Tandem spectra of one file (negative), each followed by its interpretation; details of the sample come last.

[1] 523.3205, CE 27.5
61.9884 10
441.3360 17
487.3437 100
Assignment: Tentatively Asiatic Acid, CC1CCC2(C(=O)O)CCC3(C)C(=CCC4C5(C)CC(O)C(O)C(C)(CO)C5CCC43C)C2C1C (C30H48O5, [M+Cl]-). Estimated probability 0.51.
Chance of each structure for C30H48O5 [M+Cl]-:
- Asiatic Acid, CC1CCC2(C(=O)O)CCC3(C)C(=CCC4C5(C)CC(O)C(O)C(C)(CO)C5CCC43C)C2C1C, p=51%
- euscaphic acid, CC1CCC2(C(=O)O)CCC3(C)C(=CCC4C5(C)CC(O)C(O)C(C)(C)C5CCC43C)C2C1(C)O, p=17%
- uncaric acid, CC1CCC2(C(=O)O)CCC3(C)C(=CCC4C5(C)CCC(O)C(C)(C)C5C(O)CC43C)C2C1(C)O, p=8%
- bayogenin, CC1(C)CCC2(C(=O)O)CCC3(C)C(=CCC4C5(C)CC(O)C(O)C(C)(CO)C5CCC43C)C2C1, p=4%
- not listed, p=20%
Fragment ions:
- 487.3437 = C30H47O5- (HCl lost)

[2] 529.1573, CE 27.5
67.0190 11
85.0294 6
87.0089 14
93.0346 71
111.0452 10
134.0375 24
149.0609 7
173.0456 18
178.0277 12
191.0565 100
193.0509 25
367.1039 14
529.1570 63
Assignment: [M-H]- of C23H30O14; a weak lead is COc1cc(C=CC(=O)OC2CC(O)(C(=O)O)CC(O)C2O)ccc1OC1OC(CO)C(O)C(O)C1O or something close to it. Estimated probability 0.53.
Chance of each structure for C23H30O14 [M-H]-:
- COc1cc(C=CC(=O)OC2CC(O)(C(=O)O)CC(O)C2O)ccc1OC1OC(CO)C(O)C(O)C1O, p=19%
- not listed, p=81%
Fragment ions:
- 67.0190 = C4H3O-
- 85.0294 = C4H5O2-
- 87.0089 = C3H3O3-
- 93.0346 = C6H5O-
- 111.0452 = C6H7O2-
- 134.0375 = C8H6O2-•
- 149.0609 = C9H9O2-
- 173.0456 = C7H9O5-
- 178.0277 = C9H6O4-•
- 191.0565 = C7H11O6-
- 193.0509 = C10H9O4-
- 367.1039 = C17H19O9-
- 529.1570 = C23H29O14- (precursor)

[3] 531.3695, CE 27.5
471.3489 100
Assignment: Tentative composition C32H51O6-. Estimated probability 0.76.
Fragment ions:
- 471.3489 = C30H47O4- (C2H4O2 lost)

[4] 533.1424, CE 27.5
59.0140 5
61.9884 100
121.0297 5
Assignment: By mass alone: 59.0140 C2H3O2-. Tentative formulas, best first: C25H29N2O7S2- (93% of fragment height); C24H25N2O12- (93% of fragment height).

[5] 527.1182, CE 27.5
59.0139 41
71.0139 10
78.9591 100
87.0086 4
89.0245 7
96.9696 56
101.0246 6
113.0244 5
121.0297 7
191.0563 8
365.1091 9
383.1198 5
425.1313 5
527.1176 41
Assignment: By mass alone: 101.0246 C4H5O3-, 89.0245 C3H5O3-, 71.0139 C3H3O2-, 59.0139 C2H3O2-. Tentative formulas, best first: C19H28O15P- (98% of fragment height).

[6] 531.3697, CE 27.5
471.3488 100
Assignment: Tentative composition C32H51O6-. Estimated probability 0.76.
Fragment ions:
- 471.3488 = C30H47O4- (C2H4O2 lost)

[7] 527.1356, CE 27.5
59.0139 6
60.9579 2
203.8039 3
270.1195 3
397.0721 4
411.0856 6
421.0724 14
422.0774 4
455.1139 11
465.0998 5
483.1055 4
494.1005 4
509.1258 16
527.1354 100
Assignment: Neutral losses: H2O to 509.1258. By mass alone: 59.0139 C2H3O2-.

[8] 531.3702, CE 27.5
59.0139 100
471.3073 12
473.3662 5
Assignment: Tentative composition C32H51O6-. Estimated probability 0.51.
Fragment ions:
- 59.0139 = C2H3O2-

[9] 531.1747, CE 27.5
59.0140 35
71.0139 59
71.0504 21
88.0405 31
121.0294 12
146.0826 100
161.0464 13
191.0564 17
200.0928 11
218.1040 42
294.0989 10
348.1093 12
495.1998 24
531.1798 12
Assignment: Neutral losses: HCl to 495.1998. By mass alone: 146.0826 C6H12NO3-, 88.0405 C3H6NO2-, 71.0504 C4H7O-, 71.0139 C3H3O2-, 59.0140 C2H3O2-.

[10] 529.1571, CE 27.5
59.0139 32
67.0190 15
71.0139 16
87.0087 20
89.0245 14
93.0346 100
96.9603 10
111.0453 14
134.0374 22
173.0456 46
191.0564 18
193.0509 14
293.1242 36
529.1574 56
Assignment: [M-H]- of C23H30O14; a weak lead is COc1cc(C=CC(=O)OC2CC(O)(C(=O)O)CC(O)C2O)ccc1OC1OC(CO)C(O)C(O)C1O or something close to it. Estimated probability 0.52.
Chance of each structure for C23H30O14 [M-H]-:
- COc1cc(C=CC(=O)OC2CC(O)(C(=O)O)CC(O)C2O)ccc1OC1OC(CO)C(O)C(O)C1O, p=19%
- not listed, p=81%
Fragment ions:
- 59.0139 = C2H3O2-
- 67.0190 = C4H3O-
- 71.0139 = C3H3O2-
- 87.0087 = C3H3O3-
- 89.0245 = C3H5O3-
- 93.0346 = C6H5O-
- 111.0453 = C6H7O2-
- 134.0374 = C8H6O2-•
- 173.0456 = C7H9O5-
- 191.0564 = C7H11O6-
- 193.0509 = C10H9O4-
- 293.1242 = C12H21O8-
- 529.1574 = C23H29O14- (precursor)

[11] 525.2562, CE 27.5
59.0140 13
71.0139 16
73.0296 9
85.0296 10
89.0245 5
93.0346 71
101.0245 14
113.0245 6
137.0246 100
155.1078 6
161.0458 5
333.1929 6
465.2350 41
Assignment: Tentative composition C23H41O13-. Estimated probability 0.65.
Fragment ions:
- 59.0140 = C2H3O2-
- 71.0139 = C3H3O2-
- 73.0296 = C3H5O2-
- 85.0296 = C4H5O2-
- 89.0245 = C3H5O3-
- 93.0346 = C6H5O-
- 101.0245 = C4H5O3-
- 113.0245 = C5H5O3-
- 137.0246 = C7H5O3-
- 155.1078 = C9H15O2-
- 161.0458 = C6H9O5-
- 333.1929 = C16H29O7-
- 465.2350 = C21H37O11- (C2H4O2 lost)

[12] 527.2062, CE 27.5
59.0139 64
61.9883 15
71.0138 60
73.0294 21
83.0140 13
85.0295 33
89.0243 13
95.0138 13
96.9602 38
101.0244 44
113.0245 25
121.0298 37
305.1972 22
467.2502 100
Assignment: By mass alone: 113.0245 C5H5O3-, 101.0244 C4H5O3-, 95.0138 C5H3O2-, 89.0243 C3H5O3-, 85.0295 C4H5O2-, 83.0140 C4H3O2-, 73.0294 C3H5O2-, 71.0138 C3H3O2-, 59.0139 C2H3O2-. Possible markers: 113.0245 (hexuronic acid or hexose fragment).

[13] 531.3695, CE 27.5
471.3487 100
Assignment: Tentative composition C32H51O6-. Estimated probability 0.76.
Fragment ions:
- 471.3487 = C30H47O4- (C2H4O2 lost)

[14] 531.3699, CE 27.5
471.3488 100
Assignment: Tentative composition C32H51O6-. Estimated probability 0.76.
Fragment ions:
- 471.3488 = C30H47O4- (C2H4O2 lost)

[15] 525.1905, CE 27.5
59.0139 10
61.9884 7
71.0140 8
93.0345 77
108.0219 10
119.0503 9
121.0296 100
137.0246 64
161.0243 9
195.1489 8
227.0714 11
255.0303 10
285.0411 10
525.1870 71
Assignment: By mass alone: 93.0345 C6H5O-, 71.0140 C3H3O2-, 59.0139 C2H3O2-. Possible markers: 93.0345 (phenolate). Tentative formulas, best first: C32H29O7- (91% of fragment height); C24H33N2O9S- (95% of fragment height).

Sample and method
Source given for the study: Prunus persica
Acquired on: Q Exactive
Project: Reference metabolome of Prunus persica, several tissues, redundant spectra removed
